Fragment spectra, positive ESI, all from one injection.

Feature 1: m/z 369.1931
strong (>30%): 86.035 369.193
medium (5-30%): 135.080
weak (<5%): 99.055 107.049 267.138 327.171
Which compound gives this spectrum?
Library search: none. Candidate ion formulas, none certain: C20H25N4O3+, score 0.31. Small ions: 135.080 C9H11O+, 99.055 C4H7N2O+. RT 394 s.

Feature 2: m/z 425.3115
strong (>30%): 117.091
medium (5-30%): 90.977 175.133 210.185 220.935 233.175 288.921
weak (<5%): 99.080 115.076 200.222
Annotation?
Tentatively PPG (7), CC(O)COC(C)COC(C)COC(C)COC(C)COC(C)COC(C)CO (C21H44O8, [M+H]+). RT 419 s.
Annotated peaks: 115.076 = C6H11O2+ | 117.091 = C6H13O2+ | 175.133 = C9H19O3+ | 233.175 = C12H25O4+
Structure candidates for C21H44O8 [M+H]+, most likely first: PPG (7), CC(O)COC(C)COC(C)COC(C)COC(C)COC(C)COC(C)CO: 0.67 | CC(O)COCC(C)OCC(C)OCC(C)OCC(C)OCC(C)OCC(C)O: 0.07 | OCCCOCCCOCCCOCCCOCCCOCCCOCCCO: 0.06 | none of these: 0.20

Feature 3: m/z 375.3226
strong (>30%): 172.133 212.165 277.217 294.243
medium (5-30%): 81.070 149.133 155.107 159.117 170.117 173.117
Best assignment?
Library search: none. Candidate ion formulas, none certain: C20H43N2O4+, score 0.11. Small ions: 173.117 C9H17O3+, 172.133 C9H18NO2+, 170.117 C9H16NO2+, 159.117 C12H15+, 155.107 C9H15O2+, 149.133 C11H17+, 81.070 C6H9+. RT 397 s.

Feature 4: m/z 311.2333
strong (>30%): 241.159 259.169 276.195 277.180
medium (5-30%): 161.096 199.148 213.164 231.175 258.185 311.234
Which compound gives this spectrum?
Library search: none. Candidate ion formulas, none certain: C17H31N2O3+, score 0.87. The first would be C17H30N2O3 as [M+H]+. Assuming C17H31N2O3+: peaks explained: 276.195 C17H26NO2+, 258.185 C17H24NO+, 231.175 C16H23O+, 213.164 C16H21+, 199.148 C15H19+, 161.096 C11H13O+. Neutral losses: H2O + NH3 to 276.195. RT 380 s.

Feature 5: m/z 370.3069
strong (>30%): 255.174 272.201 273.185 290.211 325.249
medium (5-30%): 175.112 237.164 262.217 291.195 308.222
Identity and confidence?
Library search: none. Formula: undetermined. Neutral losses: C2H7N to 325.249. RT 417 s.

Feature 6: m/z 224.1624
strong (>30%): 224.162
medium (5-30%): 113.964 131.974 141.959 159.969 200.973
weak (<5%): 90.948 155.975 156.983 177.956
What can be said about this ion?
Reads as inorganic or metal-containing ion. RT 358 s.

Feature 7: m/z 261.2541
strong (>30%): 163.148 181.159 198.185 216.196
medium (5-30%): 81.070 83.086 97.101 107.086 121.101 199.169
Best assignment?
Ion formula probably C14H33N2O2+. RT 407 s.
Annotated peaks: 81.070 = C6H9+ | 83.086 = C6H11+ | 97.101 = C7H13+ | 107.086 = C8H11+ | 121.101 = C9H13+ | 198.185 = C12H24NO+ | 216.196 = C12H26NO2+

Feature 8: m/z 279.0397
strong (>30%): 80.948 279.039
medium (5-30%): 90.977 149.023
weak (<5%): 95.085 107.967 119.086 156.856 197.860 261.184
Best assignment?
Reads as inorganic or metal-containing ion. RT 435 s.

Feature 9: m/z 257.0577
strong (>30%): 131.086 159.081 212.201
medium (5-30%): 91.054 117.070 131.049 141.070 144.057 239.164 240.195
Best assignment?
Ion formula probably C11H14O5P+. RT 436 s.
Annotated peaks: 91.054 = C7H7+ | 117.070 = C9H9+ | 131.049 = C9H7O+ | 131.086 = C10H11+ | 141.070 = C11H9+ | 144.057 = C10H8O+• | 159.081 = C11H11O+

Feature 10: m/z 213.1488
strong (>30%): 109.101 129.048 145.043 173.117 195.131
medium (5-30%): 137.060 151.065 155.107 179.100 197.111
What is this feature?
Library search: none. Formula: undetermined. Small ions: 173.117 C9H17O3+, 155.107 C9H15O2+, 109.101 C8H13+. RT 346 s.

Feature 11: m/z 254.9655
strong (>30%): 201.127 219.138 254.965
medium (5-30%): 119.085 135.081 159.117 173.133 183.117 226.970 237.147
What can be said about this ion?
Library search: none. Formula: undetermined. Neutral losses: CO to 226.970. RT 427 s.

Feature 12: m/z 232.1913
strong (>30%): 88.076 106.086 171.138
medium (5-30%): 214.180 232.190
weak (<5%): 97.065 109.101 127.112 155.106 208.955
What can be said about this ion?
Likely N,N-bis(2-hydroxyethyl)octanamide, CCCCCCCC(=O)N(CCO)CCO (C12H25NO3, [M+H]+). Class: Fatty Acyls. RT 389 s.
Annotated peaks: 88.076 = C4H10NO+ | 106.086 = C4H12NO2+ (piece *N(CCO)CCO) | 155.106 = C9H15O2+ | 171.138 = C10H19O2+ | 214.180 = C12H24NO2+ | 232.190 = C12H26NO3+ (precursor)
Structure candidates for C12H25NO3 [M+H]+, most likely first: N,N-bis(2-hydroxyethyl)octanamide, CCCCCCCC(=O)N(CCO)CCO: 0.78 | none of these: 0.22

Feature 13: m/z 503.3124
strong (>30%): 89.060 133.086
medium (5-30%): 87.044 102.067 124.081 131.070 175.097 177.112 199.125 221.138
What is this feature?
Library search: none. Candidate ion formulas, none certain: C26H48O7P+, score 0.10. Small ions: 133.086 C6H13O3+, 131.070 C6H11O3+, 89.060 C4H9O2+, 87.044 C4H7O2+. Commonly read as 133.086 (polyethylene glycol unit), 89.060 (polyethylene glycol unit), though other structures fit. RT 359 s.

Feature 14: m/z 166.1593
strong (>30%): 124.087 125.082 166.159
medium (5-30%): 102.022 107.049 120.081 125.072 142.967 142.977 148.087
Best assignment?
Ion formula probably C11H20N+. A better scan would help confirm this. Much of the strong signal is not assigned to this ion. RT 400 s.

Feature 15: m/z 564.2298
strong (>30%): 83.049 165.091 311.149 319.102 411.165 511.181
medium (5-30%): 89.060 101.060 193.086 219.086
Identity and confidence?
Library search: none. Formula: undetermined. Small ions: 165.091 C10H13O2+, 101.060 C5H9O2+, 89.060 C4H9O2+, 83.049 C5H7O+. RT 387 s.

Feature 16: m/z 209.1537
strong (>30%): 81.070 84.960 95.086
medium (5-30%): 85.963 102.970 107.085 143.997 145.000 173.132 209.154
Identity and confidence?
Ion formula C13H21O2+; adduct and structure open. Much of the strong signal is not assigned to this ion. RT 444 s.

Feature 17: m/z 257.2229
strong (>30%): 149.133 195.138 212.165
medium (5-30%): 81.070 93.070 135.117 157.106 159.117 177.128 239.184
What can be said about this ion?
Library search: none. Candidate ion formulas, none certain: C14H29N2O2+, score 0.08. Neutral losses: C2H7N to 212.165. Small ions: 149.133 C11H17+, 135.117 C10H15+, 93.070 C7H9+, 81.070 C6H9+. RT 410 s.

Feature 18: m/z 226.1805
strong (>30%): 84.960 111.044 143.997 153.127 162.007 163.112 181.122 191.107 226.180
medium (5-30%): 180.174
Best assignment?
Ion formula probably C13H24NO2+. RT 373 s.
Annotated peaks: 111.044 = C6H7O2+ | 153.127 = C10H17O+ | 163.112 = C11H15O+ | 180.174 = C12H22N+ | 181.122 = C11H17O2+ | 226.180 = C13H24NO2+ (precursor)

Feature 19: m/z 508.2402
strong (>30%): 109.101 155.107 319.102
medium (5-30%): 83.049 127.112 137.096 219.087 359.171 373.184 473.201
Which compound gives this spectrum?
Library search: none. Formula: undetermined. Small ions: 155.107 C9H15O2+, 137.096 C9H13O+, 127.112 C8H15O+, 109.101 C8H13+, 83.049 C5H7O+. RT 414 s.

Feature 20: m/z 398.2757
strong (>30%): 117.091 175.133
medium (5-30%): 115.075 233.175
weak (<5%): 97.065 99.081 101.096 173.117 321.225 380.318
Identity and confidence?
C18H40NO8+; most likely C18H36O8 as [M+NH4]+. No structure assigned. RT 441 s.
Annotated peaks: 99.081 = C6H11O+ | 115.075 = C6H11O2+ | 117.091 = C6H13O2+ | 175.133 = C9H19O3+ | 233.175 = C12H25O4+

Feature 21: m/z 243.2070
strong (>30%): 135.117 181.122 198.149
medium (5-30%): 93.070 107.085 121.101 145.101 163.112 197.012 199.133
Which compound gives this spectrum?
Ion formula probably C13H27N2O2+. Another ion of the same compound would help confirm this. RT 354 s.
Annotated peaks: 93.070 = C7H9+ | 107.085 = C8H11+ | 121.101 = C9H13+ | 135.117 = C10H15+ | 198.149 = C11H20NO2+

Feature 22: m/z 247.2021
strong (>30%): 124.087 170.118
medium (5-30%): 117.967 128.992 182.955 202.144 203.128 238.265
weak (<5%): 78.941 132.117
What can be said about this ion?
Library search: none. Formula: undetermined. Neutral losses: C2H7N to 202.144. RT 338 s.

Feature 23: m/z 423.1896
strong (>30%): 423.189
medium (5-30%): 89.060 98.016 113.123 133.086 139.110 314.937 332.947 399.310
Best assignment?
Ion formula probably C22H28N2NaO5+. Another ion of the same compound would help confirm this. RT 372 s.

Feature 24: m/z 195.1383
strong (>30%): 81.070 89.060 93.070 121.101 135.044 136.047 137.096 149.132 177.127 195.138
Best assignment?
Ion formula C12H19O2+; adduct and structure open. RT 411 s.
Annotated peaks: 81.070 = C6H9+ | 93.070 = C7H9+ | 121.101 = C9H13+ | 137.096 = C9H13O+ | 149.132 = C11H17+ | 177.127 = C12H17O+ | 195.138 = C12H19O2+ (precursor)

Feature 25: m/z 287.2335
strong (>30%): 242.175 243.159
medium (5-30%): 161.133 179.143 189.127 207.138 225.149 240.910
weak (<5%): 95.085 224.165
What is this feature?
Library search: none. Formula: undetermined. Neutral losses: C2H7N to 242.175. RT 388 s.

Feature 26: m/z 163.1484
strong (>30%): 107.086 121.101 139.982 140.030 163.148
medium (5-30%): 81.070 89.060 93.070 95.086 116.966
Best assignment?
Ion formula C12H19+; adduct and structure open. Another ion of the same compound would help confirm this. RT 408 s.

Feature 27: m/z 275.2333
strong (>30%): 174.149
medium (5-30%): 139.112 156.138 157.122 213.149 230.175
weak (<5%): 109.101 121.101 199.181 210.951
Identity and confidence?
Ion formula probably C14H31N2O3+. Another ion of the same compound would help confirm this. RT 345 s.
Annotated peaks: 109.101 = C8H13+ | 139.112 = C9H15O+ | 156.138 = C9H18NO+ | 157.122 = C9H17O2+ | 174.149 = C9H20NO2+ | 230.175 = C12H24NO3+

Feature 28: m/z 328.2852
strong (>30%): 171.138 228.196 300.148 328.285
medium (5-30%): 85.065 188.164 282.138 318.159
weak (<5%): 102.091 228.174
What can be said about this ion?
Ion formula probably C19H38NO3+. RT 442 s.
Annotated peaks: 85.065 = C5H9O+ | 102.091 = C5H12NO+ | 171.138 = C10H19O2+ | 188.164 = C10H22NO2+ | 228.196 = C13H26NO2+ | 328.285 = C19H38NO3+ (precursor)

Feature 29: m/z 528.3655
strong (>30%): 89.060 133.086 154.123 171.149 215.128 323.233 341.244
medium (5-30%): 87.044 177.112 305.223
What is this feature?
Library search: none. Candidate ion formulas, none certain: C27H50N3O7+, score 0.11. Small ions: 171.149 C9H19N2O+, 154.123 C9H16NO+, 133.086 C6H13O3+, 89.060 C4H9O2+, 87.044 C4H7O2+. Commonly read as 133.086 (polyethylene glycol unit), 89.060 (polyethylene glycol unit), though other structures fit. RT 403 s.

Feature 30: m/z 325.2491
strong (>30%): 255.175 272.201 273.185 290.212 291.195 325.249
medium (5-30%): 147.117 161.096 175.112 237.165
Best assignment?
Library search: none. Candidate ion formulas, none certain: C18H33N2O3+, score 0.43. Neutral losses: H2O + NH3 to 290.212. Small ions: 147.117 C11H15+. RT 422 s.

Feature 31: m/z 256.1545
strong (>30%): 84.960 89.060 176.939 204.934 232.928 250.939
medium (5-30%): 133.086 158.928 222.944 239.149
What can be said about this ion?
Reads as inorganic or metal-containing ion. RT 347 s.

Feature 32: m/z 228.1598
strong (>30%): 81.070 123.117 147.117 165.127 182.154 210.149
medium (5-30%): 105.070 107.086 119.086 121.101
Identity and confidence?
Tentatively the lipid FA 12:2;O2 amide (C12H21NO3, [M+H]+). RT 376 s.
Annotated peaks: 81.070 = C6H9+ | 105.070 = C8H9+ | 107.086 = C8H11+ | 119.086 = C9H11+ | 121.101 = C9H13+ | 123.117 = C9H15+ | 147.117 = C11H15+ | 165.127 = C11H17O+ | 182.154 = C11H20NO+ | 210.149 = C12H20NO2+

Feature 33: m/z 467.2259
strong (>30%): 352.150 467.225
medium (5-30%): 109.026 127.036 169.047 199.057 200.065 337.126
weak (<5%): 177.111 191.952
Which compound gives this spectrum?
Ion formula probably C22H36NaO9+. Another ion of the same compound would help confirm this. RT 423 s.
Annotated peaks: 109.026 = C4H6NaO2+ | 127.036 = C4H8NaO3+ | 169.047 = C6H10NaO4+ | 177.111 = C8H17O4+ | 199.057 = C7H12NaO5+ | 337.126 = C15H22NaO7+ | 352.150 = C16H25NaO7+• | 467.225 = C22H36NaO9+ (precursor)

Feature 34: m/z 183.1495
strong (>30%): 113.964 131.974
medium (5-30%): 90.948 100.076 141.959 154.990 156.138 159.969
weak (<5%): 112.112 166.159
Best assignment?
Ion formula probably C10H19N2O+. A better scan would help confirm this. Much of the strong signal is not assigned to this ion. RT 353 s.

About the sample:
MS platform: Q Exactive
Run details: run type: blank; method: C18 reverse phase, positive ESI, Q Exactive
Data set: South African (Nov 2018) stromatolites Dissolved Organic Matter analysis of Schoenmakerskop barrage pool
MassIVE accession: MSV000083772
